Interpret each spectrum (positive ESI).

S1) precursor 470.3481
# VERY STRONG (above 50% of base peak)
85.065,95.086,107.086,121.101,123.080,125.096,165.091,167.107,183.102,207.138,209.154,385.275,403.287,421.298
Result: Ion formula probably C26H48NO6+. Confidence 0.57. Eluted at 10.7 min.
Possible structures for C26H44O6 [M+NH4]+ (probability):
- 0.38 Herboxidiene methyl ester, COC(=O)CC1CCC(C)C(C(C)=CC=CC(C)CC2(C)OC2C(C)C(OC)C(C)O)O1
- 0.03 COC(=O)CC1OC(C(C)=CC=CC(C)CC2(C)OC2C(C)C(OC)C(C)O)CCC1C
- 0.59 not listed
Peak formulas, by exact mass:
- 85.065 C5H9O+
- 95.086 C7H11+
- 107.086 C8H11+
- 183.102 C10H15O3+
- 207.138 C13H19O2+
- 209.154 C13H21O2+
- 385.275 C25H37O3+

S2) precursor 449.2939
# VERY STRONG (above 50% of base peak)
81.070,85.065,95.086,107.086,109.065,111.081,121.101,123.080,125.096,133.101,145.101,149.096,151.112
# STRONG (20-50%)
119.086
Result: Ion formula probably C22H42NO8+. The selected precursor is its M+1 isotope peak. Confidence 0.69. Eluted at 10.9 min.

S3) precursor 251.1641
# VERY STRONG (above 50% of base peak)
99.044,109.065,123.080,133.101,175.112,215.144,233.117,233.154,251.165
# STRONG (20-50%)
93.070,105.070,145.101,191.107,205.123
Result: Ion C15H23O3+, likely [M+H]+ of C15H22O3; structure open. Confidence 0.77. Eluted at 14.3 min.
Peak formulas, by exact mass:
- 93.070 C7H9+
- 99.044 C5H7O2+
- 105.070 C8H9+
- 109.065 C7H9O+
- 175.112 C12H15O+
- 191.107 C12H15O2+
- 205.123 C13H17O2+
- 215.144 C15H19O+
- 233.154 C15H21O2+
- 251.165 C15H23O3+ precursor

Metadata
Source given for the study: environmental samples
Instrument: Q Exactive
Study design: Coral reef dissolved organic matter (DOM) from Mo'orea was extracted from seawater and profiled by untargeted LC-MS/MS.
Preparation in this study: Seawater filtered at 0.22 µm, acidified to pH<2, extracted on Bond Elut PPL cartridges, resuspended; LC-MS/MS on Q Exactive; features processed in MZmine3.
Setting: coral reef, Mo'orea
Method: Q Exactive LC-MS/MS, PPL extract
Material: seawater DOM (PPL extract)
Study: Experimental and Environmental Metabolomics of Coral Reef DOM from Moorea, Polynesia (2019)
